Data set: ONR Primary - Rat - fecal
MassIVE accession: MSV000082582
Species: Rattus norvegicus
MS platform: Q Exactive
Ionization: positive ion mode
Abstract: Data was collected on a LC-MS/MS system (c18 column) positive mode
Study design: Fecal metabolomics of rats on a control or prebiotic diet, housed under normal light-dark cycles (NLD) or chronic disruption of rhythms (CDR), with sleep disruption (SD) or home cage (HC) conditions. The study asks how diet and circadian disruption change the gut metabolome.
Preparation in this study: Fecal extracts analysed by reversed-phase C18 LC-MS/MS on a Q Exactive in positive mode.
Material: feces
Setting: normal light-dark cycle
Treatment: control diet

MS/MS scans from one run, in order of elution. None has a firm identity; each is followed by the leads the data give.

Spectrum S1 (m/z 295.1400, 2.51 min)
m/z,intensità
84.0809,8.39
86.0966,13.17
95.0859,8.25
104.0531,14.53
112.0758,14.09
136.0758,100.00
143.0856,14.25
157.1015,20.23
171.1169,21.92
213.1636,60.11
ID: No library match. No formula scored well. Fragments with one fitting formula: 171.1169 C13H15+, 143.0856 C11H11+, 136.0758 C8H10NO+.

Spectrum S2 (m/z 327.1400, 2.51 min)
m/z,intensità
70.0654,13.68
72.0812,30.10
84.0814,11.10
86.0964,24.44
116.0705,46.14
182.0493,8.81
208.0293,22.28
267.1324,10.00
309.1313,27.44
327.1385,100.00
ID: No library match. No formula scored well. Fragments with one fitting formula: 116.0705 C5H10NO2+, 86.0964 C5H12N+, 72.0812 C4H10N+.

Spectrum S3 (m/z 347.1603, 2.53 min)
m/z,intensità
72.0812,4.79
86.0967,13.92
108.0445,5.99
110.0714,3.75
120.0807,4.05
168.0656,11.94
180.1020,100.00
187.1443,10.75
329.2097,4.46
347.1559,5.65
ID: Best ion formula, uncertain: C18H23N2O5+. A better scan would help confirm this.

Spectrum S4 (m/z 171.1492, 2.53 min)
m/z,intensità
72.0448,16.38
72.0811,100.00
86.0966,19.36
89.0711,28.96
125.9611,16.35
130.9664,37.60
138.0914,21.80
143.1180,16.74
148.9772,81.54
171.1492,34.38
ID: C9H19N2O+; most likely C9H18N2O as [M+H]+. No structure assigned.

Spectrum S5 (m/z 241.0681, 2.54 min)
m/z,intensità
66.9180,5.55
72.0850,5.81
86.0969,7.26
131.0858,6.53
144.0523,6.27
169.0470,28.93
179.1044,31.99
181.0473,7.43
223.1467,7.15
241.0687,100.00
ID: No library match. No formula scored well. Precursor loses C2H4O2 to 181.0473.

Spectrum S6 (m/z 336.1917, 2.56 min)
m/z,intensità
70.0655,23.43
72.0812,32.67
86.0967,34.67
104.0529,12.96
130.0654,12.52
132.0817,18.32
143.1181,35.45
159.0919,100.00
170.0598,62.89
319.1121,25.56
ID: Best ion formula, uncertain: C17H26N3O4+. Another ion of the same compound would help confirm this.

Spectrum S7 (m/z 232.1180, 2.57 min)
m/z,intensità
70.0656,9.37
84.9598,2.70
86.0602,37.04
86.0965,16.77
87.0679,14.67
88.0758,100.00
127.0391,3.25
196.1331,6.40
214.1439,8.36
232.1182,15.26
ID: Composition C10H18NO5+; not identified further. A better scan would help confirm this.

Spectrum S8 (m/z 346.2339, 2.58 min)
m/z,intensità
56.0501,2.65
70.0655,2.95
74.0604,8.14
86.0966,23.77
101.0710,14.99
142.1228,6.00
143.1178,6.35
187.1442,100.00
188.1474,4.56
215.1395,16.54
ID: [M+H]+ of C16H31N3O5; a weak lead is Thr-Leu-Ile, CCC(C)C(NC(=O)C(CC(C)C)NC(=O)C(N)C(C)O)C(=O)O or something close to it.
Possible structures for C16H31N3O5 [M+H]+ (probability): Thr-Ile-Ile, CCC(C)C(NC(=O)C(NC(=O)C(N)C(C)O)C(C)CC)C(=O)O (0.13); Thr-Ile-Leu, CCC(C)C(NC(=O)C(N)C(C)O)C(=O)NC(CC(C)C)C(=O)O (0.07); Thr-Leu-Ile, CCC(C)C(NC(=O)C(CC(C)C)NC(=O)C(N)C(C)O)C(=O)O (0.05); something else (0.75)

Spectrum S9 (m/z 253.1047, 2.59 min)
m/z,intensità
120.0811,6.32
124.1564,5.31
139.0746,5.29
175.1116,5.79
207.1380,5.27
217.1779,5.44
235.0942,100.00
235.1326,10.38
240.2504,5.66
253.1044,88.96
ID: Best ion formula, uncertain: C11H18NaO5+.

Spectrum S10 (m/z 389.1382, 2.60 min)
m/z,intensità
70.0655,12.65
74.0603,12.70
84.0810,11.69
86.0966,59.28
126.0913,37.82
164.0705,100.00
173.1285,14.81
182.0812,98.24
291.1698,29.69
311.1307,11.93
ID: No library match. Candidate ion formulas, none certain: C16H25N2O7S+ (90% of fragment height). Fragments with one fitting formula: 173.1285 C8H17N2O2+, 126.0913 C7H12NO+, 86.0966 C5H12N+.

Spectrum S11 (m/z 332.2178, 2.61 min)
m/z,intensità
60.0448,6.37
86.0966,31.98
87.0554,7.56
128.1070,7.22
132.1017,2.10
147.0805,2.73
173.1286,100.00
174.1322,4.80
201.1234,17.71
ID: [M+H]+ of C15H29N3O5; a weak lead is Ser-Ile-Leu, CCC(C)C(NC(=O)C(N)CO)C(=O)NC(CC(C)C)C(=O)O or something close to it. Likely class: Carboxylic acids and derivatives.
Possible structures for C15H29N3O5 [M+H]+ (probability): Ser-Ile-Ile, CCC(C)C(NC(=O)C(NC(=O)C(N)CO)C(C)CC)C(=O)O (0.16); Ser-Ile-Leu, CCC(C)C(NC(=O)C(N)CO)C(=O)NC(CC(C)C)C(=O)O (0.10); Ser-Leu-Leu, CC(C)CC(NC(=O)C(CC(C)C)NC(=O)C(N)CO)C(=O)O (0.04); Ser-Leu-Ile, CCC(C)C(NC(=O)C(CC(C)C)NC(=O)C(N)CO)C(=O)O (0.04); something else (0.66)

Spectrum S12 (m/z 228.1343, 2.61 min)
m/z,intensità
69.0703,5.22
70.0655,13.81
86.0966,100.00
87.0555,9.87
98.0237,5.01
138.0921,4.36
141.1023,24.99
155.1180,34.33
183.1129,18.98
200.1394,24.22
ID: Best ion formula, uncertain: C10H18N3O3+. The call may need more than this one scan.

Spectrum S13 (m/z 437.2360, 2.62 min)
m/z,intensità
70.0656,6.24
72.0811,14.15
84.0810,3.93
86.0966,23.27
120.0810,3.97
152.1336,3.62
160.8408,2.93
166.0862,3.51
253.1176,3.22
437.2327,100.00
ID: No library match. No formula scored well. Fragments with one fitting formula: 86.0966 C5H12N+, 72.0811 C4H10N+, 70.0656 C4H8N+.

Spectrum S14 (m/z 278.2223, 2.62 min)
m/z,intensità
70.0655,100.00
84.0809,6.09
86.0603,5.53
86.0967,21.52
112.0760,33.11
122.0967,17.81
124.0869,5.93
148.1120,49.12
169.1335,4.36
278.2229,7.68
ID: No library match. Candidate ion formulas, none certain: C16H28N3O+ (96% of fragment height). If right, neutral C16H27N3O, [M+H]+. Under C16H28N3O+: fragment formulas: 148.1120 C10H14N+, 112.0760 C6H10NO+, 70.0655 C4H8N+.

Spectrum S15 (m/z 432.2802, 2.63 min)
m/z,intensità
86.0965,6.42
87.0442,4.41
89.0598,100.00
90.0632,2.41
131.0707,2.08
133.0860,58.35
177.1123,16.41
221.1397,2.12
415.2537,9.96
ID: Likely Nonaethylene glycol, OCCOCCOCCOCCOCCOCCOCCOCCOCCO (C18H38O10, [M+NH4]+). Likely class: Organooxygen compounds.
Possible structures for C18H38O10 [M+NH4]+ (probability): Nonaethylene glycol, OCCOCCOCCOCCOCCOCCOCCOCCOCCO (0.88); something else (0.12)

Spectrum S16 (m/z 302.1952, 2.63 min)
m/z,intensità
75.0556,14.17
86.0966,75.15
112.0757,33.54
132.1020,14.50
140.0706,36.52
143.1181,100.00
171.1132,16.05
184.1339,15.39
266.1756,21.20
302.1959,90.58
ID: Best ion formula, uncertain: C15H28NO5+. A better scan would help confirm this.

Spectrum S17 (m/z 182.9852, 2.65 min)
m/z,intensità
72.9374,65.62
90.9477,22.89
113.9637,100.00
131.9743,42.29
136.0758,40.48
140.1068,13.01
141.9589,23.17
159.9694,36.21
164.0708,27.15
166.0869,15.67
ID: Reads as inorganic or metal-containing ion.

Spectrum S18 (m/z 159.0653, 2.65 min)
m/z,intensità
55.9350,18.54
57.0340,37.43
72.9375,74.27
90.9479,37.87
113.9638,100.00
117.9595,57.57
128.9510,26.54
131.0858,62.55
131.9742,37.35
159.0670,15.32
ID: Best ion formula, uncertain: C7H11O4+. A better scan would help confirm this. Much of the strong signal is not assigned to this ion.

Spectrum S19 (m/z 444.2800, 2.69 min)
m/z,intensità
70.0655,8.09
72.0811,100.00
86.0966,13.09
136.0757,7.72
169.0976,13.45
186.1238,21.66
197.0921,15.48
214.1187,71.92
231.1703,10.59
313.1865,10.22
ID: Main product ions: 214.1187 C9H16N3O3+, 72.0811 C4H10N+. C20H38N5O6+; most likely C20H37N5O6 as [M+H]+. No structure assigned.

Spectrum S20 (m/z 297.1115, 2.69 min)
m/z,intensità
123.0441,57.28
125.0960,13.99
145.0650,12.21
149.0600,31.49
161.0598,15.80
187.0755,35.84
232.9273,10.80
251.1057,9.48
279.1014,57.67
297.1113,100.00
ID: The ion at 149.0600 would be the monomer if this is a proton-bound dimer. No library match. No formula scored well. Precursor loses H2O to 279.1014, CH2O2 to 251.1057. Fragments with one fitting formula: 125.0960 C8H13O+, 123.0441 C7H7O2+.

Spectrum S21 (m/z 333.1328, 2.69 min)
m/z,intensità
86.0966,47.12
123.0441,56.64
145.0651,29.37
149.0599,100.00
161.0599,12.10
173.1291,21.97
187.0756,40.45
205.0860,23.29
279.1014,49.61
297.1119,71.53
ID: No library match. No formula scored well. Precursor loses 2 H2O to 297.1119, 3 H2O to 279.1014, C6H10O4 to 187.0756. Fragments with one fitting formula: 173.1291 C8H17N2O2+, 123.0441 C7H7O2+, 86.0966 C5H12N+.

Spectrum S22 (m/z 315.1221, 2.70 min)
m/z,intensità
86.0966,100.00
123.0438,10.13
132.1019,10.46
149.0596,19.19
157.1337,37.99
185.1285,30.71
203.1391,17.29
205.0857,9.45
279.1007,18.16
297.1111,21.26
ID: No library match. No formula scored well. Precursor loses H2O to 297.1111, 2 H2O to 279.1007. Fragments with one fitting formula: 157.1337 C8H17N2O+, 132.1019 C6H14NO2+, 86.0966 C5H12N+.

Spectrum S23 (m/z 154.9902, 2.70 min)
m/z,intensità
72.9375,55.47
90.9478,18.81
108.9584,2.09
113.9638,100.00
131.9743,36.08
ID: Reads as inorganic or metal-containing ion.

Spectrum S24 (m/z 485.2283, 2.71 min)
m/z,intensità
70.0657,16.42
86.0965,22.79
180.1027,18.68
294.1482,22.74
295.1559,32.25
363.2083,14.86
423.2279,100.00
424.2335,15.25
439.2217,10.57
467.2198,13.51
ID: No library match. No formula scored well. Precursor loses H2O to 467.2198. Fragments with one fitting formula: 86.0965 C5H12N+, 70.0657 C4H8N+.

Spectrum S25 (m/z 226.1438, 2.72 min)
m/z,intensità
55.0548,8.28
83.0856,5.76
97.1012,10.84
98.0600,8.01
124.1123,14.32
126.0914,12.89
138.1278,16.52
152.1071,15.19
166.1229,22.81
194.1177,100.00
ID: C12H20NO3+; most likely C12H19NO3 as [M+H]+. No structure assigned.

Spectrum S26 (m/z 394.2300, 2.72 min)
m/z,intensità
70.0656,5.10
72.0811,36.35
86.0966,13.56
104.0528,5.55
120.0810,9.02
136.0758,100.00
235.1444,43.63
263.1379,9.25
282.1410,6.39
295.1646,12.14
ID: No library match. No formula scored well. Fragments with one fitting formula: 136.0758 C8H10NO+, 86.0966 C5H12N+, 72.0811 C4H10N+.

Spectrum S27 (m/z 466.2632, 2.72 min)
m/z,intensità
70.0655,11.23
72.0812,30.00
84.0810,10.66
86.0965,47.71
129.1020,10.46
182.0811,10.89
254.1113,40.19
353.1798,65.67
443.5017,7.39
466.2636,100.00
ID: C20H37N5NaO6+; most likely C20H37N5O6 as [M+Na]+. No structure assigned. Another ion of the same compound would help confirm this.

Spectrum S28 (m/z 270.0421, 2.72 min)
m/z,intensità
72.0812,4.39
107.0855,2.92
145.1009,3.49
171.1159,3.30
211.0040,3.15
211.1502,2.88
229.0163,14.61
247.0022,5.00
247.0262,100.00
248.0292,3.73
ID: Reads as metal adduct ion.

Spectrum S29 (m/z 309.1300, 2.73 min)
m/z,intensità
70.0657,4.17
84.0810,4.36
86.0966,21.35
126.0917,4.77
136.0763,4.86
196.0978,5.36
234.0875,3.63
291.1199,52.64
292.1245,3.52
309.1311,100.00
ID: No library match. Candidate ion formulas, none certain: C11H21N2O8+ (67% of fragment height). Precursor loses H2O to 291.1199. Fragments with one fitting formula: 86.0966 C5H12N+, 84.0810 C5H10N+, 70.0657 C4H8N+.

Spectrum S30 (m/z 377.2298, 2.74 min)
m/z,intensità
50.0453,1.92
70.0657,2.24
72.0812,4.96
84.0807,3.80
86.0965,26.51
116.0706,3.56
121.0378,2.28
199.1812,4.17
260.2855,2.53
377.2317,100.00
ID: Best ion formula, uncertain: C17H34N3O4S+. The selected precursor is its M+1 isotope peak.

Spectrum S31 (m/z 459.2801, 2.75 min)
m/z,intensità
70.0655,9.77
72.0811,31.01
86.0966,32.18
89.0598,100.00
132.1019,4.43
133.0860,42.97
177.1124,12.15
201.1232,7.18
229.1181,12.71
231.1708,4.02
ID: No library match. No formula scored well. Fragments with one fitting formula: 133.0860 C6H13O3+, 89.0598 C4H9O2+, 86.0966 C5H12N+.

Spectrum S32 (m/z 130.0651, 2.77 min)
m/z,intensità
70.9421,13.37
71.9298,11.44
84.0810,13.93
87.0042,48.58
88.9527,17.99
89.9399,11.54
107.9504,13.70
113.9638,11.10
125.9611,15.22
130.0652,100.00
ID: Composition C9H8N+; not identified further. Another ion of the same compound would help confirm this. Much of the strong signal is not assigned to this ion.

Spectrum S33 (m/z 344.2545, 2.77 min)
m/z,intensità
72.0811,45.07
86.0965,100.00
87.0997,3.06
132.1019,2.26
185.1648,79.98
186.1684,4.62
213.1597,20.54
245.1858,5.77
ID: Fragments: 185.1648 C10H21N2O+, 86.0965 C5H12N+, 72.0811 C4H10N+. [M+H]+ of C17H33N3O4; a weak lead is Val-Leu-Ile, CCC(C)C(NC(=O)C(CC(C)C)NC(=O)C(N)C(C)C)C(=O)O or something close to it.
Possible structures for C17H33N3O4 [M+H]+ (probability): Val-Ile-Ile, CCC(C)C(NC(=O)C(NC(=O)C(N)C(C)C)C(C)CC)C(=O)O (0.06); Val-Ile-Leu, CCC(C)C(NC(=O)C(N)C(C)C)C(=O)NC(CC(C)C)C(=O)O (0.04); Val-Leu-Ile, CCC(C)C(NC(=O)C(CC(C)C)NC(=O)C(N)C(C)C)C(=O)O (0.03); something else (0.87)

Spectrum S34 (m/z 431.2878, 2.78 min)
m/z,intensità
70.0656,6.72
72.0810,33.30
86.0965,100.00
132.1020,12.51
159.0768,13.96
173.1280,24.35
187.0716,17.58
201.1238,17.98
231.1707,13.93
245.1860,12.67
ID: C20H39N4O6+; most likely C20H38N4O6 as [M+H]+. No structure assigned. A better scan would help confirm this.
